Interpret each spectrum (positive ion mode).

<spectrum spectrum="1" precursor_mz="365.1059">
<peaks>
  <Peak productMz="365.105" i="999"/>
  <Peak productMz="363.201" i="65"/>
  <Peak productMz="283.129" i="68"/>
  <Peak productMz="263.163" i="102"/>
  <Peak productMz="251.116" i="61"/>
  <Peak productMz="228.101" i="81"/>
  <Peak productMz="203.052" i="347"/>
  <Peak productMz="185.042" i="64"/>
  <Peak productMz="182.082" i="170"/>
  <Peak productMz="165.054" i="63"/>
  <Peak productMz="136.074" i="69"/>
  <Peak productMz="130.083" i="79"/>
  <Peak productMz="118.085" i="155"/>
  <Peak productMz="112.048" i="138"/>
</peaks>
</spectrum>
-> Mass differences fit C6H10O5 to 203.052, C6H12O6 to 185.042. Fragments with one fitting formula: 118.085 C5H12NO2+. Observed at 0.3 min.

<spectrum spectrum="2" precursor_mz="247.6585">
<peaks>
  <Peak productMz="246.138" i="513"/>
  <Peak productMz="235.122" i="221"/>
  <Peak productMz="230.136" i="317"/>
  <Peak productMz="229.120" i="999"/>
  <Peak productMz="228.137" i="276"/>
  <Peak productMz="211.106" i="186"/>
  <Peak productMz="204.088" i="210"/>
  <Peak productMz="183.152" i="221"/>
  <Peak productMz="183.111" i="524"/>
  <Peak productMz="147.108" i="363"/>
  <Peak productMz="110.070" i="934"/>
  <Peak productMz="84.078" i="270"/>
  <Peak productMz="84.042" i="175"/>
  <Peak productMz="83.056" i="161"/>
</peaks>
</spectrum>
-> No confident match or formula. Observed at 0.6 min.

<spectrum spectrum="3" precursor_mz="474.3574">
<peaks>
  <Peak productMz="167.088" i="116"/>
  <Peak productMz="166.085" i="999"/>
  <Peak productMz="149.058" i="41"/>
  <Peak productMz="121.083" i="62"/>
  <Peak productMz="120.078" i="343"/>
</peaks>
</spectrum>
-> Candidate ion formulas, none certain: C29H48NO4+ (score 0.56, explains 44%). Top candidate: [M+H]+ of C29H47NO4. Observed at 1.2 min.

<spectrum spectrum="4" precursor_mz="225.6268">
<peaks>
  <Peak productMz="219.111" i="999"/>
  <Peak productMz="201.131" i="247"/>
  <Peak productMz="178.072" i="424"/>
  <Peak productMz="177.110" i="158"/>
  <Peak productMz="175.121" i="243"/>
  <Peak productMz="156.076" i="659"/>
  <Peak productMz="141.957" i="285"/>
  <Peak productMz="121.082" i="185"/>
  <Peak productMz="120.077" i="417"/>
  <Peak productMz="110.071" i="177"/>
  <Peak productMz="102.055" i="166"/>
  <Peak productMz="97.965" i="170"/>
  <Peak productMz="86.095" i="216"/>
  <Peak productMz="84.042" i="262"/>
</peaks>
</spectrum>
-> Unassigned. Observed at 1.5 min.

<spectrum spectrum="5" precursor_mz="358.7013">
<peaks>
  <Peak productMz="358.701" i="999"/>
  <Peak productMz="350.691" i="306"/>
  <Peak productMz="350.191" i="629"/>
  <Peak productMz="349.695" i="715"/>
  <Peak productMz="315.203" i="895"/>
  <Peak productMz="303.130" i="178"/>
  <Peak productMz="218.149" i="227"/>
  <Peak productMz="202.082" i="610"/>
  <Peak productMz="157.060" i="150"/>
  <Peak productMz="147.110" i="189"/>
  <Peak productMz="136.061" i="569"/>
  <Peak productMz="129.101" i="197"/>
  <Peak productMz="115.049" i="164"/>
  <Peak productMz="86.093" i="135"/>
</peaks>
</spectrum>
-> Fragments with one fitting formula: 157.060 C6H9N2O3+. Observed at 1.7 min.

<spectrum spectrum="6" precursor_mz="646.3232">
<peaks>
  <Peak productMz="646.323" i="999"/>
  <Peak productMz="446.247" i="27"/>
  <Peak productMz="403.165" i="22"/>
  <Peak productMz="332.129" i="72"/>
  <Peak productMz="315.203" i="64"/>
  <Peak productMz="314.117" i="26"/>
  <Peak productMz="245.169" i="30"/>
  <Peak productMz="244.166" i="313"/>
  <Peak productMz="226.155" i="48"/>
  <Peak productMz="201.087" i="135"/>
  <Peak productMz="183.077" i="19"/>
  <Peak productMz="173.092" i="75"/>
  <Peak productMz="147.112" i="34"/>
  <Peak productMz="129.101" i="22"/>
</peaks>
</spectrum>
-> Likely CSCCC(NC(=O)C(C)NC(=O)C(N)CCC(=O)O)C(=O)NC(C)C(=O)N1CCCC1C(=O)NC(CCCCN)C(=O)O or a close isomer (C27H47N7O9S, [M+H]+). Estimated probability 0.72. Observed at 1.8 min.
Candidates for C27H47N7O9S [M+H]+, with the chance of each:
  0.72 CSCCC(NC(=O)C(C)NC(=O)C(N)CCC(=O)O)C(=O)NC(C)C(=O)N1CCCC1C(=O)NC(CCCCN)C(=O)O
  0.28 none of these
Assigned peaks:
  646.323 = precursor
  226.155 = C11H20N3O2+
  173.092 = C7H13N2O3+
  147.112 = C6H15N2O2+
  129.101 = C6H13N2O+

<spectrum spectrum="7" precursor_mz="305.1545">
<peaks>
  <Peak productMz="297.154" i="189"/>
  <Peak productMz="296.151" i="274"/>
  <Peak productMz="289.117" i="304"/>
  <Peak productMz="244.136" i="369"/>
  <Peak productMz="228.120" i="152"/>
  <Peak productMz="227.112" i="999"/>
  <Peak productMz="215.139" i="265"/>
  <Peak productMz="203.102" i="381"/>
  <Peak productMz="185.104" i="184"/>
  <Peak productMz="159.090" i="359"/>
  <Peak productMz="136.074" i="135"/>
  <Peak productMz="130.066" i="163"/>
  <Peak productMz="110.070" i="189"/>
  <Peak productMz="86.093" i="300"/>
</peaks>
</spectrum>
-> Unknown. Observed at 1.8 min.

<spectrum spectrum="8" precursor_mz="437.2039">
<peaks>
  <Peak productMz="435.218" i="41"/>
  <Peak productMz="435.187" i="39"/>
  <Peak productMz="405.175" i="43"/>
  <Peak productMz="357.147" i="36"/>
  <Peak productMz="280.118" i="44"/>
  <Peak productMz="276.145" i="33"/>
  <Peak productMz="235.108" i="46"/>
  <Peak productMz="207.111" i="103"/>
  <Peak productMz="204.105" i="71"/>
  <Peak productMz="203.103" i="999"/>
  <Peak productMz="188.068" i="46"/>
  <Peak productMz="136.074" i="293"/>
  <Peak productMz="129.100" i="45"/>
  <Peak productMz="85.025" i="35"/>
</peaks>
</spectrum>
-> Likely formula C20H28N4O7 ([M+H]+, ion C20H29N4O7+). Estimated probability 0.89. Observed at 1.8 min.
Candidates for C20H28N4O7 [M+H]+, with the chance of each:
  0.21 CC(N)C(=O)NC(Cc1ccc(O)cc1)C(=O)N1CCCC1C(=O)NC(CO)C(=O)O (in silico)
  0.79 none of these
Assigned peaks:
  405.175 = C19H25N4O6+ loss of CH4O
  280.118 = C14H18NO5+ loss of C6H11N3O2
  203.103 = C8H15N2O4+
  136.074 = C6H8N4+•

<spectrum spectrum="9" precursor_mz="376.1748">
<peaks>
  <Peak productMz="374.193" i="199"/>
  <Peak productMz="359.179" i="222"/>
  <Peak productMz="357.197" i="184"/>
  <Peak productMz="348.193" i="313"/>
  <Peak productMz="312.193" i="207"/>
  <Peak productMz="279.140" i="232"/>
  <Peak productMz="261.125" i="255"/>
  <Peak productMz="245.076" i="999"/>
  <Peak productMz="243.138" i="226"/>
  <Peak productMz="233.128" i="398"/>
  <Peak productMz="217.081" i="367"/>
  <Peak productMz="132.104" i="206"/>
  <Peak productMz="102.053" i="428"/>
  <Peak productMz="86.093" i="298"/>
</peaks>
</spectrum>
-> Ion formula probably C20H26NO6+. Observed at 2.1 min.

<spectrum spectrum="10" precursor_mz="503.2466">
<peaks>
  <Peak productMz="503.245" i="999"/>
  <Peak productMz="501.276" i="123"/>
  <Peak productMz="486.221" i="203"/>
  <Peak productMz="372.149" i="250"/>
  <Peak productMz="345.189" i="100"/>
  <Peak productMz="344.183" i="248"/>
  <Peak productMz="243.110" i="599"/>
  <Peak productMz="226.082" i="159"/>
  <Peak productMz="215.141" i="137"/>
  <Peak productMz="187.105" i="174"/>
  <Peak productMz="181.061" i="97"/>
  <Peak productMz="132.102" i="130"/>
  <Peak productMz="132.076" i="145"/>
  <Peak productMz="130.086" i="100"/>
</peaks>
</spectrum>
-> Fragments with one fitting formula: 132.102 C6H14NO2+, 130.086 C6H12NO2+. Observed at 2.1 min.

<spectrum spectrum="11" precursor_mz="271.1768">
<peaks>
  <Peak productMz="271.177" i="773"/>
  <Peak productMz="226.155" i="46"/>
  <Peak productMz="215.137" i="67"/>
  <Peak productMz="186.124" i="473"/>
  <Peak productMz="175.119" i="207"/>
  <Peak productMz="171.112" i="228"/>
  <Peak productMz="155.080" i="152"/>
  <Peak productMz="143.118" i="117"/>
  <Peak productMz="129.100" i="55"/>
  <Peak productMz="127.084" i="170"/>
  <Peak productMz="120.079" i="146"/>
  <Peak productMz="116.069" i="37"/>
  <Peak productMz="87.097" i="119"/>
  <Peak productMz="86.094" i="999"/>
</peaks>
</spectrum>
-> Ion formula probably C12H23N4O3+. This ion alone may not settle the call. Observed at 2.1 min.

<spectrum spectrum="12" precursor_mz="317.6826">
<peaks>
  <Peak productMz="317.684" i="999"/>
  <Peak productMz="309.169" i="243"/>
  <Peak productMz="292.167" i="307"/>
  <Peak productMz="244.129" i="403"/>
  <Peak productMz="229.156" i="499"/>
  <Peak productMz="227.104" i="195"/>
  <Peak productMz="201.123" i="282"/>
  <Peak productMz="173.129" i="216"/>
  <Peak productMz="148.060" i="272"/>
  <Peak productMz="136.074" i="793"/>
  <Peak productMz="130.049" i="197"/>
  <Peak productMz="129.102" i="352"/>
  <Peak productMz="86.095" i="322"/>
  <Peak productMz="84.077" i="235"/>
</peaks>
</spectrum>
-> Not annotated. Observed at 2.1 min.

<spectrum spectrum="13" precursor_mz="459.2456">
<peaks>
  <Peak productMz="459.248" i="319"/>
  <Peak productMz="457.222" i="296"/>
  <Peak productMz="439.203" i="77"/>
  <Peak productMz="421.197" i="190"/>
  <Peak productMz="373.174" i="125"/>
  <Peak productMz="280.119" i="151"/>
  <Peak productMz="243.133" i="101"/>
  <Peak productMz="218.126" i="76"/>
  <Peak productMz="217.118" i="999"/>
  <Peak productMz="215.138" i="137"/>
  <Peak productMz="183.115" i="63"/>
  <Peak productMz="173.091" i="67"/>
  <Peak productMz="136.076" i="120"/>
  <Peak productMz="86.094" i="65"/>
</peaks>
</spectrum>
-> Fragments with one fitting formula: 173.091 C7H13N2O3+, 136.076 C8H10NO+. Observed at 2.2 min.

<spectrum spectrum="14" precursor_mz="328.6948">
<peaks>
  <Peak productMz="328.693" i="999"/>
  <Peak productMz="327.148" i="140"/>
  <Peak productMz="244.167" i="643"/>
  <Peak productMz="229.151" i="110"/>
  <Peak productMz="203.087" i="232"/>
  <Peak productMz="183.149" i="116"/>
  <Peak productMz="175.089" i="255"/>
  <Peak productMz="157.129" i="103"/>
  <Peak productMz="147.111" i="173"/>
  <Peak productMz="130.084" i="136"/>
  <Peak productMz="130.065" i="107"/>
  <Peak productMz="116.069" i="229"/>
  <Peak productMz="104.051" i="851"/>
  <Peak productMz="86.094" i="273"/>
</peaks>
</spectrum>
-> Unassigned. Observed at 2.2 min.

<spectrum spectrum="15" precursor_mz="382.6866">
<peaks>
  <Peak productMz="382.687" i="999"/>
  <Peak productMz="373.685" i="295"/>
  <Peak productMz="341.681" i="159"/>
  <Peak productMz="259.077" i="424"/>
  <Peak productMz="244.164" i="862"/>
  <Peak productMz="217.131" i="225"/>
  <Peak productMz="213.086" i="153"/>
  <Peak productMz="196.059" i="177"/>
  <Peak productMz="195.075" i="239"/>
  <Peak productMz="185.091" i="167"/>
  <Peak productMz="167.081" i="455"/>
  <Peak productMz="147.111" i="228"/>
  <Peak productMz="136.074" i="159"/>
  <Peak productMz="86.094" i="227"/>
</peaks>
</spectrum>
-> Fragments with one fitting formula: 167.081 C8H11N2O2+. Observed at 2.3 min.

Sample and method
Sample origin: Mus musculus
Acquired on: maXis
Study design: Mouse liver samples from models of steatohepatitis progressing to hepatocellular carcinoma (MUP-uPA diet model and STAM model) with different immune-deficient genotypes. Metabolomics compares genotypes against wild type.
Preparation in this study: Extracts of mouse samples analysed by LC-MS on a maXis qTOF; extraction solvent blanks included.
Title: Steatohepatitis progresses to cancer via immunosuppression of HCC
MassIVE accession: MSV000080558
